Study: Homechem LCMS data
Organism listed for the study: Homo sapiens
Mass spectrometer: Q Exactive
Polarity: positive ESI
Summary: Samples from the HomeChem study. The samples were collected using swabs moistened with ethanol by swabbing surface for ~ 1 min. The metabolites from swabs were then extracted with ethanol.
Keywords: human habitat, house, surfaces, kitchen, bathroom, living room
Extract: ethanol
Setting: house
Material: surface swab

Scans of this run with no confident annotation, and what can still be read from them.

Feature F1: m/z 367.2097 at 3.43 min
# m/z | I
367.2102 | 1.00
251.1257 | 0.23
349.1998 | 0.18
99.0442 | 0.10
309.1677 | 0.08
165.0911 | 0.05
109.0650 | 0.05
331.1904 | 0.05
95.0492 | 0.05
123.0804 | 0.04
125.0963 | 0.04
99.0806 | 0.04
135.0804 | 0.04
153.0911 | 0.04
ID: Probably not a sample metabolite as such: magnesium adduct ion, MgC16H36O5Cl+. Estimated probability 0.67.

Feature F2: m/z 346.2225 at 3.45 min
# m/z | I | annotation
130.1227 | 1.00 | 
95.0857 | 0.30 | C7H11+
155.1066 | 0.18 | C9H15O2+ loss of C8H17NO4
125.0961 | 0.17 | 
107.0856 | 0.17 | C8H11+
328.2523 | 0.16 | 
115.0755 | 0.15 | C6H11O2+
314.1107 | 0.13 | 
99.0442 | 0.13 | C5H7O2+
99.0807 | 0.13 | C6H11O+
142.1228 | 0.12 | 
293.2111 | 0.12 | 
211.1332 | 0.12 | C12H19O3+ loss of C5H13NO3
173.1176 | 0.12 | C9H17O3+ loss of C8H15NO3
ID: Best ion formula, uncertain: C17H32NO6+. A better scan would help confirm this. Estimated probability 0.80.

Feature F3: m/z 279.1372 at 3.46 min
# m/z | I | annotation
279.1382 | 1.00 | C19H19O2+ (precursor)
211.0756 | 0.74 | C14H11O2+ loss of C5H8
237.0913 | 0.66 | C16H13O2+ loss of C3H6
225.0914 | 0.48 | C15H13O2+ loss of C4H6
109.0649 | 0.34 | C7H9O+ loss of C12H10O
135.0806 | 0.25 | C9H11O+ loss of C10H8O
261.1492 | 0.22 | 
243.1380 | 0.21 | 
111.0806 | 0.18 | C7H11O+ loss of C12H8O
149.0963 | 0.17 | C10H13O+ loss of C9H6O
107.0492 | 0.17 | C7H7O+ loss of C12H12O
107.0855 | 0.17 | C8H11+ loss of C11H8O2
81.0701 | 0.16 | C6H9+ loss of C13H10O2
163.1120 | 0.16 | C11H15O+ loss of C8H4O
ID: Best ion formula, uncertain: C19H19O2+. Estimated probability 0.56.
Possible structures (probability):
- Oc1ccc2cc1Oc1ccc(cc1)CCC(O)CCC=C2 as [M+H-H2O]+ (in silico): 0.05
- Oc1ccc2cc1Oc1ccc(cc1)CCC=CC=CC2 as [M+H]+: 0.04
- Oc1ccc2cc1Oc1ccc(cc1)CCC=CC(O)CC2 as [M+H-H2O]+: 0.03
- not listed: 0.88

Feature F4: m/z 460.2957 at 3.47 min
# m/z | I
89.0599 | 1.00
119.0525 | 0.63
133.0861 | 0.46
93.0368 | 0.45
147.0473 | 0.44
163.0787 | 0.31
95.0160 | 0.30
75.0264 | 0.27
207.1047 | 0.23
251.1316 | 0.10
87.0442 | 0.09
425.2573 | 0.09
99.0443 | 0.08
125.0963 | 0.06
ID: By mass alone: 133.0861 C6H13O3+, 99.0443 C5H7O2+, 89.0599 C4H9O2+, 87.0442 C4H7O2+.

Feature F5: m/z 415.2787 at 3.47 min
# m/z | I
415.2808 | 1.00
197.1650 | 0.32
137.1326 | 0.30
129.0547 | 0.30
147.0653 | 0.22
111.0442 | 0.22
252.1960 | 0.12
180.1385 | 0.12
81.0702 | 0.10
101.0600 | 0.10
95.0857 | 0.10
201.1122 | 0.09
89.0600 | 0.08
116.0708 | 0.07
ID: By mass alone: 137.1326 C10H17+, 129.0547 C6H9O3+, 116.0708 C5H10NO2+, 111.0442 C6H7O2+, 101.0600 C5H9O2+, 95.0857 C7H11+, 89.0600 C4H9O2+, 81.0702 C6H9+.

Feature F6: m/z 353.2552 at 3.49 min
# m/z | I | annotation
99.0806 | 1.00 | C6H11O+
85.0650 | 0.37 | C5H9O+
81.0701 | 0.36 | C6H9+
143.1069 | 0.25 | C8H15O2+
157.1226 | 0.22 | C9H17O2+ loss of C8H20O5
103.0755 | 0.18 | C5H11O2+
117.0911 | 0.11 | C6H13O2+
83.0857 | 0.11 | C6H11+
155.1068 | 0.10 | C9H15O2+ loss of C8H22O5
97.0650 | 0.09 | C6H9O+
101.0598 | 0.08 | C5H9O2+
87.0443 | 0.07 | C4H7O2+
175.1328 | 0.06 | C9H19O3+ loss of C8H18O4
335.1833 | 0.06 | 
ID: Ion C17H37O7+, likely [M+H]+ of C17H36O7; structure open. A better scan would help confirm this. Estimated probability 0.80.
Possible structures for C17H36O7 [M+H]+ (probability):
- CC(O)COC(C)COC(C)COC(C)COC(C)COCCO (in silico): 0.05
- CC(CO)OCC(C)OCC(C)OCC(C)OCC(C)OCCO (in silico): 0.05
- not listed: 0.90

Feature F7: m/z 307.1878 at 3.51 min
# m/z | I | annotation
307.1893 | 1.00 | C16H28NaO4+ (precursor)
115.0756 | 0.27 | C6H11O2+ loss of C10H17NaO2
99.0442 | 0.24 | C5H7O2+
289.1803 | 0.19 | 
123.0806 | 0.17 | C8H11O+ loss of C8H17NaO3
163.1121 | 0.15 | C11H15O+ loss of C5H13NaO3
135.0807 | 0.15 | C9H11O+ loss of C7H17NaO3
109.0649 | 0.15 | C7H9O+ loss of C9H19NaO3
95.0857 | 0.13 | C7H11+
107.0856 | 0.13 | C8H11+
121.0650 | 0.12 | C8H9O+ loss of C8H19NaO3
161.0961 | 0.12 | C11H13O+ loss of C5H15NaO3
149.0964 | 0.12 | C10H13O+ loss of C6H15NaO3
119.0858 | 0.11 | C9H11+ loss of C7H17NaO4
ID: Best ion formula, uncertain: C16H28NaO4+. This spectrum alone may not be enough to confirm it. Estimated probability 0.53.

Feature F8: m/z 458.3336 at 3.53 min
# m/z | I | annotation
89.0599 | 1.00 | C4H9O2+
103.0755 | 0.65 | C5H11O2+
147.1017 | 0.46 | C7H15O3+
133.0861 | 0.29 | C6H13O3+
101.0599 | 0.25 | C5H9O2+
161.1173 | 0.16 | C8H17O3+
87.0442 | 0.14 | C4H7O2+
117.0912 | 0.11 | C6H13O2+
205.1431 | 0.10 | C10H21O4+
441.3070 | 0.09 | C21H45O9+ loss of NH3
115.0756 | 0.09 | C6H11O2+
191.1280 | 0.06 | C9H19O4+
99.0441 | 0.06 | C5H7O2+
109.0647 | 0.05 | C7H9O+
ID: Ion C21H48NO9+, likely [M+NH4]+ of C21H44O9; structure open. Estimated probability 0.90.

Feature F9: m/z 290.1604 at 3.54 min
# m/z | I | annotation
115.0755 | 1.00 | C6H11O2+ loss of C7H13NO4
97.0649 | 0.15 | C6H9O+ loss of C7H15NO5
272.1677 | 0.09 | 
249.1479 | 0.06 | 
122.1049 | 0.06 | 
107.0856 | 0.05 | C8H11+ loss of C5H13NO6
81.0704 | 0.05 | C6H9+
95.0857 | 0.05 | C7H11+ loss of C6H13NO6
244.1347 | 0.05 | 
153.0387 | 0.04 | C4H9O6+ loss of C9H15N
162.1673 | 0.04 | 
134.0716 | 0.04 | 
247.1568 | 0.04 | 
94.1005 | 0.04 | 
ID: Ion formula C13H24NO6+; adduct and structure open. A better scan would help confirm this. Estimated probability 0.92.

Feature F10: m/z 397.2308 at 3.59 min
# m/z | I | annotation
397.2304 | 1.00 | C18H34N2NaO6+ (precursor)
99.0806 | 0.84 | C6H11O+
89.0599 | 0.36 | C4H9O2+
81.0701 | 0.32 | C6H9+
85.0650 | 0.26 | C5H9O+
157.1225 | 0.18 | C9H17O2+
143.1069 | 0.14 | C8H15O2+
103.0755 | 0.13 | C5H11O2+
87.0442 | 0.13 | C4H7O2+
83.0858 | 0.10 | C6H11+
97.0649 | 0.10 | C6H9O+
155.1068 | 0.09 | C9H15O2+
101.0599 | 0.08 | C5H9O2+
147.1019 | 0.07 | C7H15O3+
ID: Ion C18H34N2NaO6+, likely [M+Na]+ of C18H34N2O6; structure open. This ion alone may not settle the call. Estimated probability 0.86.

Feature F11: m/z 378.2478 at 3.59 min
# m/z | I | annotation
83.0494 | 1.00 | C5H7O+
101.0599 | 0.72 | C5H9O2+
343.2121 | 0.47 | C18H31O6+ loss of H2O + NH3
125.0962 | 0.46 | 
107.0857 | 0.44 | C8H11+
99.0441 | 0.43 | C5H7O2+
109.0648 | 0.42 | C7H9O+
85.0649 | 0.37 | C5H9O+
116.0709 | 0.36 | 
113.0601 | 0.35 | C6H9O2+
95.0855 | 0.34 | C7H11+
81.0702 | 0.30 | C6H9+
93.0700 | 0.25 | C7H9+
123.0807 | 0.24 | C8H11O+
ID: Best ion formula, uncertain: C18H36NO7+. Estimated probability 0.81.

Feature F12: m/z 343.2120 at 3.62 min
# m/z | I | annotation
181.0497 | 1.00 | C9H9O4+ loss of C9H22O2
109.0650 | 0.44 | C7H9O+
137.0600 | 0.37 | C8H9O2+
99.0443 | 0.32 | C5H7O2+
95.0856 | 0.27 | C7H11+
107.0858 | 0.26 | C8H11+
81.0702 | 0.25 | C6H9+
166.0629 | 0.24 | C9H10O3+•
83.0494 | 0.24 | C5H7O+
85.0650 | 0.23 | C5H9O+
133.0285 | 0.20 | C8H5O2+
93.0700 | 0.19 | C7H9+
95.0494 | 0.17 | C6H7O+
135.0806 | 0.17 | C9H11O+
ID: Best ion formula, uncertain: C18H31O6+. Estimated probability 0.81.

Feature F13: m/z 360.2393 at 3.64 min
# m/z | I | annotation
174.1491 | 1.00 | C9H20NO2+ loss of C9H14O4
125.0962 | 0.17 | 
107.0857 | 0.14 | C8H11+
99.0441 | 0.12 | C5H7O2+
83.0856 | 0.12 | C6H11+
246.1711 | 0.08 | C12H24NO4+ loss of C6H10O2
95.0858 | 0.08 | C7H11+
143.1067 | 0.08 | C8H15O2+
114.0549 | 0.08 | 
95.0493 | 0.08 | C6H7O+
97.0648 | 0.08 | C6H9O+
119.0855 | 0.08 | C9H11+
342.2487 | 0.07 | 
109.0649 | 0.07 | C7H9O+
ID: Ion formula C18H34NO6+; adduct and structure open. A better scan would help confirm this. Estimated probability 0.95.

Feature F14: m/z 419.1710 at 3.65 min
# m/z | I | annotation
167.0704 | 1.00 | C9H11O3+
107.0704 | 0.99 | C4H11O3+
89.0599 | 0.66 | C4H9O2+
329.2071 | 0.65 | 
109.0650 | 0.53 | C7H9O+
330.1089 | 0.49 | C18H18O6+•
267.1711 | 0.47 | 
99.0443 | 0.47 | C5H7O2+
401.2337 | 0.44 | 
95.0857 | 0.43 | C7H11+
315.0876 | 0.42 | C17H15O6+ loss of C5H12O2
123.0805 | 0.42 | C8H11O+
107.0855 | 0.41 | C8H11+
125.0962 | 0.40 | 
ID: Likely syringaresinol, COc1cc(C2OCC3C(c4cc(OC)c(O)c(OC)c4)OCC23)cc(OC)c1O or a close isomer (C22H26O8, [M+H]+). Estimated probability 0.77.
Possible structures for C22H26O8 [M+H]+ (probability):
- syringaresinol, COc1cc(C2OCC3C(c4cc(OC)c(O)c(OC)c4)OCC23)cc(OC)c1O: 0.31
- not listed: 0.69

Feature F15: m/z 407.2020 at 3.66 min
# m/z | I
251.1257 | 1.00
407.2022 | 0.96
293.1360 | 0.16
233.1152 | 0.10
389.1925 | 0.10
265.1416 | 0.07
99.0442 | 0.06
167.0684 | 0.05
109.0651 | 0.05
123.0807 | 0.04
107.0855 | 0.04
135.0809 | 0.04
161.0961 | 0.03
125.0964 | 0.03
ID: By mass alone: 99.0442 C5H7O2+.
